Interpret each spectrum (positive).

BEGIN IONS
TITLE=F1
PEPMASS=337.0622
132.0021 3
146.0179 3
175.0445 4
203.0509 3
203.0786 7
204.0238 14
221.0839 3
233.0504 5
279.0569 14 C8H7N8O4+
337.0616 100 precursor
END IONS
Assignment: Ion formula probably C10H9N8O6+. A better scan would help confirm this. Estimated probability 0.68. Retention 14 s.
Ranked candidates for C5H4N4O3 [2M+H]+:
Uric acid, O=c1[nH]c(=O)c2[nH]c(O)nc2[nH]1: 0.30
not listed: 0.70

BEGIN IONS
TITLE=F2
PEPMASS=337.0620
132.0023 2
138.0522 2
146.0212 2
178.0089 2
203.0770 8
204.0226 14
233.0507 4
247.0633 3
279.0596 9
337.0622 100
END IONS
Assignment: Formula candidates: C9H13N4O10+ 0.09. Retention 14 s.

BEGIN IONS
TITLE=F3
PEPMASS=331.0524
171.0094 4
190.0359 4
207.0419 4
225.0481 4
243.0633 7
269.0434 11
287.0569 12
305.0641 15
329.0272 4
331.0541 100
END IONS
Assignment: Ion formula probably C10H16KN2O8+. Another ion of the same compound would help confirm this. Retention 16 s.

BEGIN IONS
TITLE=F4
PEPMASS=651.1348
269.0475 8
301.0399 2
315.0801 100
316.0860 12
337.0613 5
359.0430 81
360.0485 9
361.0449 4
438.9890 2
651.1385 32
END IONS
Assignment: Formula candidates: C32H27O15+ 0.38. Retention 18 s.

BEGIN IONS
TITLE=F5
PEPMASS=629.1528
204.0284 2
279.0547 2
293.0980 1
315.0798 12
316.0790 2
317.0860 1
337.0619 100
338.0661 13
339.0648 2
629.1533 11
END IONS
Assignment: Formula candidates: C30H29O15+ 0.23. Retention 18 s.

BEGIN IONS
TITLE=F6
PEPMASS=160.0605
86.0591 4 C4H8NO+
88.0392 9 C3H6NO2+
114.0552 22 C5H8NO2+
132.0643 41 C5H10NO3+
141.9552 3
160.0593 100 precursor
END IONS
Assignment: The ion is C6H10NO4+. A better scan would help confirm this. Estimated probability 0.94. Retention 19 s.
Ranked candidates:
2-(2-oxomorpholin-4-yl)acetic acid, O=C(O)CN1CCOC(=O)C1 as [M+H]+: 0.09
N-(2-hydroxyethyl)iminodiacetic acid, O=C(O)CN(CCO)CC(=O)O as [M+H-H2O]+: 0.06
not listed: 0.85

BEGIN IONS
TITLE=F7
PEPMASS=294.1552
88.0397 2
132.0649 33 C5H10NO3+
133.0690 3
160.0602 100 C6H10NO4+
161.0636 8
230.1401 2
247.0923 4
258.1352 2
276.1442 4 C12H22NO6+
277.1467 2
END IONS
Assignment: Ion C12H24NO7+, likely [M+H]+ of C12H23NO7; structure open. Estimated probability 0.77. Retention 22 s.

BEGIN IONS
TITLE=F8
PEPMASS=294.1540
114.0546 3
132.0649 31 C5H10NO3+
133.0686 2
160.0598 100 C6H10NO4+
161.0626 7
162.0649 3
230.1385 3
247.0924 6
276.1445 7 C12H22NO6+
277.1473 2
END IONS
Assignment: Ion C12H24NO7+, likely [M+H]+ of C12H23NO7; structure open. Likely class: Carboxylic acids and derivatives. Estimated probability 0.77. Retention 23 s.

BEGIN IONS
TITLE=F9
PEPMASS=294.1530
114.0550 4
132.0648 40 C5H10NO3+
160.0599 100 C6H10NO4+
161.0632 9
212.1254 2
230.1377 3
247.0923 4
258.1366 3
276.1438 9 C12H22NO6+
277.1467 2
END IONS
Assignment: Ion C12H24NO7+, likely [M+H]+ of C12H23NO7; structure open. Estimated probability 0.77. Retention 25 s.

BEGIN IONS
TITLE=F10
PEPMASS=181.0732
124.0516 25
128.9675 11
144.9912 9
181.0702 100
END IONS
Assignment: The ion is C7H9N4O2+. A better scan would help confirm this. Retention 98 s.

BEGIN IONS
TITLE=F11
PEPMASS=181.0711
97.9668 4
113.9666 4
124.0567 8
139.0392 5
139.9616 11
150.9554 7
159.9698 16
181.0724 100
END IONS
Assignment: The ion is C7H9N4O2+. A better scan would help confirm this. Retention 99 s.

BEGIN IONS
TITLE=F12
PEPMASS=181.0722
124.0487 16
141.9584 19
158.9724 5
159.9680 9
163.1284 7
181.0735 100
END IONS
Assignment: Ion formula probably C7H9N4O2+. Retention 103 s.

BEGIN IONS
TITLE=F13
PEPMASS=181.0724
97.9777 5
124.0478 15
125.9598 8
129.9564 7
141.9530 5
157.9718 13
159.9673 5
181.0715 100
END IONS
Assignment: The ion is C7H9N4O2+. A better scan would help confirm this. Retention 105 s.

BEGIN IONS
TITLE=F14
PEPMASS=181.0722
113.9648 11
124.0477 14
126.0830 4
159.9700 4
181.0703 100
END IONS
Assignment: Ion formula probably C7H9N4O2+. Retention 107 s.

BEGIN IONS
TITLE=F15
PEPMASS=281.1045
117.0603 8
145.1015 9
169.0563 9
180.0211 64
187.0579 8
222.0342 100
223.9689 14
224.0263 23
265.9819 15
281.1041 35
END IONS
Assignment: Ion formula probably C14H18ClN2O2+. A better scan would help confirm this. Much of the strong signal is not assigned to this ion. Retention 151 s.

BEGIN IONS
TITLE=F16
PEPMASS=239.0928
133.0935 4
151.0739 4
161.0559 4
177.0930 7
178.0622 6
179.0713 56 C10H11O3+
180.0736 6
193.0856 100 C11H13O3+
221.0832 14
239.0934 60 precursor
END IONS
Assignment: Ion C12H15O5+, likely [M+H]+ of C12H14O5; structure open. A better scan would help confirm this. Estimated probability 0.91. Retention 160 s.
Ranked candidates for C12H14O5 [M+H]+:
3-carboxy-4-methyl-5-propylene-2-furanpropanoic acid, CC=Cc1oc(CCC(=O)O)c(C(=O)O)c1C: 0.32
3,4-dimethyl-5-carboxyethyl-2-furanacrylic acid, Cc1c(C=CC(=O)O)oc(CCC(=O)O)c1C: 0.13
CC1=CC(=O)C(CC(=O)O)(CC(=O)O)C(C)=C1: 0.03
CC1=CC=C(C)C(CC(=O)O)(CC(=O)O)C1=O: 0.03
not listed: 0.49

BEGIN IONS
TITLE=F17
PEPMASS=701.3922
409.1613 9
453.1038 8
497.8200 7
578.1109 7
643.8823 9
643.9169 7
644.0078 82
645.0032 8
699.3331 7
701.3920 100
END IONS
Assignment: The ion is C30H62NaO16+. Another ion of the same compound would help confirm this. Retention 163 s.

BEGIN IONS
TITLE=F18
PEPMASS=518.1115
203.0349 16
205.0348 12
297.0589 8 C17H11ClFN2+
324.0678 85
325.0707 17
326.0672 36
342.0815 31 C18H14ClFN3O+
343.0771 8
344.0788 17
518.1147 100 precursor
END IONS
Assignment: Tentatively 1-hydroxymidazolam beta-glucuronide, O=C(O)C1OC(OCc2ncc3n2-c2ccc(Cl)cc2C(c2ccccc2F)=NC3)C(O)C(O)C1O or a related isomer (C24H21ClFN3O7, [M+H]+). Estimated probability 0.64. Retention 168 s.
Ranked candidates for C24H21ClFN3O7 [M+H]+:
1-hydroxymidazolam beta-glucuronide, O=C(O)C1OC(OCc2ncc3n2-c2ccc(Cl)cc2C(c2ccccc2F)=NC3)C(O)C(O)C1O: 0.64
4-hydroxymidazolam beta-glucuronide, Cc1ncc2n1-c1ccc(Cl)cc1C(c1ccccc1F)=NC2OC1OC(C(=O)O)C(O)C(O)C1O: 0.05
not listed: 0.31

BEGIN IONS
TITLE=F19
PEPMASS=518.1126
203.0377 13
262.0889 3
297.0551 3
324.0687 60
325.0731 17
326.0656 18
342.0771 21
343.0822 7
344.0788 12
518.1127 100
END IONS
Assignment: Tentatively 1-hydroxymidazolam beta-glucuronide, O=C(O)C1OC(OCc2ncc3n2-c2ccc(Cl)cc2C(c2ccccc2F)=NC3)C(O)C(O)C1O or a related isomer (C24H21ClFN3O7, [M+H]+). Estimated probability 0.65. Retention 169 s.
Ranked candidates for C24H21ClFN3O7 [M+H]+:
1-hydroxymidazolam beta-glucuronide, O=C(O)C1OC(OCc2ncc3n2-c2ccc(Cl)cc2C(c2ccccc2F)=NC3)C(O)C(O)C1O: 0.65
4-hydroxymidazolam beta-glucuronide, Cc1ncc2n1-c1ccc(Cl)cc1C(c1ccccc1F)=NC2OC1OC(C(=O)O)C(O)C(O)C1O: 0.05
not listed: 0.30

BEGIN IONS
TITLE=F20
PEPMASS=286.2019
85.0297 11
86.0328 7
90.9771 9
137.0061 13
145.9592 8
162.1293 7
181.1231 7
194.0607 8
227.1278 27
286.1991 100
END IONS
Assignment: The ion is C15H28NO4+. A better scan would help confirm this. Retention 171 s.

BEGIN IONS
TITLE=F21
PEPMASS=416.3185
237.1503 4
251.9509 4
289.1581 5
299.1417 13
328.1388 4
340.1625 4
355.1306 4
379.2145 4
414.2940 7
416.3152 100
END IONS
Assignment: Ion formula probably C26H42NO3+. A better scan would help confirm this. Retention 179 s.

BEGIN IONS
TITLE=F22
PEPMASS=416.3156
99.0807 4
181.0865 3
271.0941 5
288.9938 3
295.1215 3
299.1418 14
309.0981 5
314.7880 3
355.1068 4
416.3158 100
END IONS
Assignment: Ion formula probably C26H42NO3+. A better scan would help confirm this. Retention 180 s.

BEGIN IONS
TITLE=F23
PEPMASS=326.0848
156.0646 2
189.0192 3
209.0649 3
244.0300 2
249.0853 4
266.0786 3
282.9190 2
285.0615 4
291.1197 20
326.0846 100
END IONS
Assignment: [M+H]+ of C18H13ClFN3, probably Midazolam, Cc1ncc2n1-c1ccc(Cl)cc1C(c1ccccc1F)=NC2. Retention 182 s.

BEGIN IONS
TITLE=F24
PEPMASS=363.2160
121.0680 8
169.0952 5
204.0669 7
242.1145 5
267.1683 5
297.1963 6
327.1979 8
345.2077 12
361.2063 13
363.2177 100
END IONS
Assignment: Ion formula probably C21H31O5+. Retention 187 s.

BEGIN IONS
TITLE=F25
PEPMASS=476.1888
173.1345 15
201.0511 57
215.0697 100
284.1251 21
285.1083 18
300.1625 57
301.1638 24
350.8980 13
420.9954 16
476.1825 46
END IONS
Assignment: Ion formula probably C24H30NO9+. A better scan would help confirm this. Retention 188 s.

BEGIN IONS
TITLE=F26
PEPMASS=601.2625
180.0829 9
286.1310 8 C19H16N3+
299.1407 100
300.1437 16
301.1553 19
303.1397 15
423.1520 9
431.2479 9 C31H31N2+
483.0529 10
544.0839 11
END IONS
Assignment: Ion formula probably C33H37N4O7+. A better scan would help confirm this. Estimated probability 0.85. Retention 199 s.

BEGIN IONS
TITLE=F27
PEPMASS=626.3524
339.2708 19 C24H35O+
414.2987 46 C26H40NO3+
415.3066 10
432.3121 89 C26H42NO4+
433.3138 28
450.3228 32 C26H44NO5+
451.3203 13
541.0095 7
623.0316 100
624.0347 29
END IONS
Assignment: Ion C32H52NO11+, likely [M+H]+ of C32H51NO11; structure open. Estimated probability 0.97. Retention 205 s.
Ranked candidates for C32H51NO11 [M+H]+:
Glycochenodeoxycholic acid 3-glucuronide, CC(CCC(=O)NCC(=O)O)C1CCC2C3C(O)CC4CC(OC5OC(C(=O)O)C(O)C(O)C5O)CCC4(C)C3CCC12C: 0.24
CC(CCC(=O)NCC(=O)O)C1CCC2C3CCC4CC(OC5OC(C(=O)O)C(O)C(O)C5O)CCC4(C)C3CC(O)C12C (in silico): 0.05
not listed: 0.71

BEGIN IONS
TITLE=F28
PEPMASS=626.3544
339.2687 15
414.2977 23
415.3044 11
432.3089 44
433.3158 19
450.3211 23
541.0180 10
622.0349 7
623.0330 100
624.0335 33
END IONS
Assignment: Ion C32H52NO11+, likely [M+H]+ of C32H51NO11; structure open. Much of the strong signal is not assigned to this ion. Retention 205 s.

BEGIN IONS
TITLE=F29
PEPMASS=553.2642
81.0697 24 C6H9+
158.0693 9
167.1481 8
197.1023 9 C7H17O6+
305.1899 11
323.2022 19
341.1794 8 C14H29O9+
341.2101 100 C22H29O3+
342.2157 42
499.2358 21 C28H35O8+
END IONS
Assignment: Ion formula probably C28H41O11+. Estimated probability 0.59. Retention 206 s.

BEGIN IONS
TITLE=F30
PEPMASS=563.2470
99.9872 5
222.8756 5
250.1763 6
347.2080 6 C17H31O7+
387.2156 100
388.2151 50
432.1921 6
455.1883 7
561.3302 8
563.2482 20 precursor
END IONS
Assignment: Ion formula probably C27H40NaO11+. A better scan would help confirm this. Estimated probability 0.79. Retention 209 s.

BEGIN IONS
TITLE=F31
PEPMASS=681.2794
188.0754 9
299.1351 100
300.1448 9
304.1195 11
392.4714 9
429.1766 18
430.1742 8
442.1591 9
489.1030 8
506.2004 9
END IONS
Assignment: No confident match or formula. Retention 212 s.

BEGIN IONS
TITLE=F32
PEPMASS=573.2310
142.9394 10
319.0869 13
365.2142 11 C17H33O8+
379.1907 23
397.1955 100 C22H30NaO5+
398.2008 33
401.2356 24
440.9715 10
503.1352 11
573.2347 44 precursor
END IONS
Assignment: Ion formula probably C28H38NaO11+. Estimated probability 0.61. Retention 213 s.

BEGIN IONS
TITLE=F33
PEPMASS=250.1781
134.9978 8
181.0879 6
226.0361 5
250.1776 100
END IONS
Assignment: Ion formula probably C15H24NO2+. A better scan would help confirm this. Retention 215 s.

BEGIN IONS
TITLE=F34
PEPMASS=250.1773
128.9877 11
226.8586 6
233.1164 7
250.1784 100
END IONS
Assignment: Ion formula probably C15H24NO2+. A better scan would help confirm this. Retention 216 s.

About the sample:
Source: Homo sapiens
Instrument: maXis
Study: DrugMetabolism
Tags: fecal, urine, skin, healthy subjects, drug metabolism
